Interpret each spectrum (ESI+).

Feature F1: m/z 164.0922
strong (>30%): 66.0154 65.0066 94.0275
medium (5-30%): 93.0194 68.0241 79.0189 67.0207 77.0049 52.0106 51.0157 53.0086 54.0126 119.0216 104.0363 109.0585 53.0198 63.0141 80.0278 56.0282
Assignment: Composition C7H10N5+; not identified further. A better scan would help confirm this. Some main peaks are unassigned, so the spectrum may be mixed. RT 0.6 min.

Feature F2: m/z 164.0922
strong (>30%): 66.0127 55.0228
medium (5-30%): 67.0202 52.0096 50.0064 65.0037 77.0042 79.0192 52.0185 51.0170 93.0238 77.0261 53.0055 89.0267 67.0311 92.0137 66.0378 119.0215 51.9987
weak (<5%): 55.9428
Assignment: Composition C7H10N5+; not identified further. A better scan would help confirm this. Some main peaks are unassigned, so the spectrum may be mixed. RT 0.6 min.

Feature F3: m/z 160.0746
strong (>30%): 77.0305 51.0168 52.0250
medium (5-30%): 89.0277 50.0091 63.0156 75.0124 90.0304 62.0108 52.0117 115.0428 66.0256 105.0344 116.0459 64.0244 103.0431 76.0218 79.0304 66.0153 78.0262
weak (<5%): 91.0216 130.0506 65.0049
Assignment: Best ion formula, uncertain: C10H10NO+. A better scan would help confirm this. Some main peaks are unassigned, so the spectrum may be mixed. RT 0.6 min.

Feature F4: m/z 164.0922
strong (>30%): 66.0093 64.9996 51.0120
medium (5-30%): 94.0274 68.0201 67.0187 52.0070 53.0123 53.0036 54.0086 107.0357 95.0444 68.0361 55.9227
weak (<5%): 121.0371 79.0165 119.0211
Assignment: Composition C7H10N5+; not identified further. A better scan would help confirm this. Some main peaks are unassigned, so the spectrum may be mixed. RT 0.6 min.

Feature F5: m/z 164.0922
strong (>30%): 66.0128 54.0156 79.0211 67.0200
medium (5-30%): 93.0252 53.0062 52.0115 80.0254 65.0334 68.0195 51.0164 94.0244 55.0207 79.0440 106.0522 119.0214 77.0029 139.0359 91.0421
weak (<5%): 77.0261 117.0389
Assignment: Composition C7H10N5+; not identified further. A better scan would help confirm this. Some main peaks are unassigned, so the spectrum may be mixed. RT 0.6 min.

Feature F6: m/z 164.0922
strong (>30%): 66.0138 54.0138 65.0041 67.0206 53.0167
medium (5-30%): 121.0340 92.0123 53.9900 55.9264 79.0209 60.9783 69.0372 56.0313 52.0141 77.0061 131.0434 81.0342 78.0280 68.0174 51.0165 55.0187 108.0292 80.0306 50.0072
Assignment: Composition C7H10N5+; not identified further. A better scan would help confirm this. Some main peaks are unassigned, so the spectrum may be mixed. RT 0.6 min.

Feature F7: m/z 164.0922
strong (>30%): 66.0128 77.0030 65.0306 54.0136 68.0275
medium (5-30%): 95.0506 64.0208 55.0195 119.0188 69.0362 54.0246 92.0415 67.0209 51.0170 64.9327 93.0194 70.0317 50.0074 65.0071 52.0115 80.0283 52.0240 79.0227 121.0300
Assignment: Composition C7H10N5+; not identified further. A better scan would help confirm this. Some main peaks are unassigned, so the spectrum may be mixed. RT 0.6 min.

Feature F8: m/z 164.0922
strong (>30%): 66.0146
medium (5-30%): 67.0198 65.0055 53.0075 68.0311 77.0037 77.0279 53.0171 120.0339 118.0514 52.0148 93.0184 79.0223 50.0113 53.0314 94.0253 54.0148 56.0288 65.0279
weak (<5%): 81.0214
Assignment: Composition C7H10N5+; not identified further. A better scan would help confirm this. Some main peaks are unassigned, so the spectrum may be mixed. RT 0.6 min.

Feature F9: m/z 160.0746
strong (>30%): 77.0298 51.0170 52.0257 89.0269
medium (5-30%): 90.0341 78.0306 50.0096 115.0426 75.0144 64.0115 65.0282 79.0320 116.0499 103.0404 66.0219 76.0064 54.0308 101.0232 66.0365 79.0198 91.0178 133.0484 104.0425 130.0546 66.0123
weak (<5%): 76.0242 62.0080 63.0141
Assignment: Best ion formula, uncertain: C10H10NO+. Some main peaks are unassigned, so the spectrum may be mixed. RT 0.6 min.

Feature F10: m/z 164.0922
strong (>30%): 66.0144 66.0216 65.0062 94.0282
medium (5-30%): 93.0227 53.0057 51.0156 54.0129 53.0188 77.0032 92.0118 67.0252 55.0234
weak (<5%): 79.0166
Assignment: Composition C7H10N5+; not identified further. A better scan would help confirm this. Some main peaks are unassigned, so the spectrum may be mixed. RT 0.6 min.

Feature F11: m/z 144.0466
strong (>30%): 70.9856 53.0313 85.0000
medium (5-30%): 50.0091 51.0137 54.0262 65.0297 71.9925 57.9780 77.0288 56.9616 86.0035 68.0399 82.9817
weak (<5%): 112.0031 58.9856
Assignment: Best ion formula, uncertain: C6H10NOS+. A better scan would help confirm this. Some main peaks are unassigned, so the spectrum may be mixed. RT 0.7 min.

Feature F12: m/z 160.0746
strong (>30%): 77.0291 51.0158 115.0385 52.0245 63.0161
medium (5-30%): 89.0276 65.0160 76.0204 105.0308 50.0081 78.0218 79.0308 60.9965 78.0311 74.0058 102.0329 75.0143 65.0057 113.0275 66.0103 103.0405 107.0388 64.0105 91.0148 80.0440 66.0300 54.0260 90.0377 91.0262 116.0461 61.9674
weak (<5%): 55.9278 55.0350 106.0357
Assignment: Best ion formula, uncertain: C10H10NO+. Some main peaks are unassigned, so the spectrum may be mixed. RT 0.6 min.

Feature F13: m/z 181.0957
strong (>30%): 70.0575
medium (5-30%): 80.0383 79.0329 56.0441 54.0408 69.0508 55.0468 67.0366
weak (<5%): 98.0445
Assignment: Composition C9H13N2O2+; not identified further. A better scan would help confirm this. Some main peaks are unassigned, so the spectrum may be mixed. RT 0.6 min.

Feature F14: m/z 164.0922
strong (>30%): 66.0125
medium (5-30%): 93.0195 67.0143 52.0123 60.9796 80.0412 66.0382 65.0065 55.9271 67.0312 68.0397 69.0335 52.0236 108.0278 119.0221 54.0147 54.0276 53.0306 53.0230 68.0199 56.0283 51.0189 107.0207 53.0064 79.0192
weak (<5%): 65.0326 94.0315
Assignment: Composition C7H10N5+; not identified further. A better scan would help confirm this. Some main peaks are unassigned, so the spectrum may be mixed. RT 0.7 min.

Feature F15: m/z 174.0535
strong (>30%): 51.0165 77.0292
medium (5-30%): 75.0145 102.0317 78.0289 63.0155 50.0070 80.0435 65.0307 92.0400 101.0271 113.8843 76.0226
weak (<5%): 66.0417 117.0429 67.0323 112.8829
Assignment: Best ion formula, uncertain: C10H8NO2+. A better scan would help confirm this. Some main peaks are unassigned, so the spectrum may be mixed. RT 0.6 min.

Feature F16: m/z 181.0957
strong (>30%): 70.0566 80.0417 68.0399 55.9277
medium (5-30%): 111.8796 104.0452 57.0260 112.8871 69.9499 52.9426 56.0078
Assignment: Composition C9H13N2O2+; not identified further. A better scan would help confirm this. Some main peaks are unassigned, so the spectrum may be mixed. RT 0.6 min.

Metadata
Source: Antarctic bacteria
MS platform: Agilent QTOF
Project: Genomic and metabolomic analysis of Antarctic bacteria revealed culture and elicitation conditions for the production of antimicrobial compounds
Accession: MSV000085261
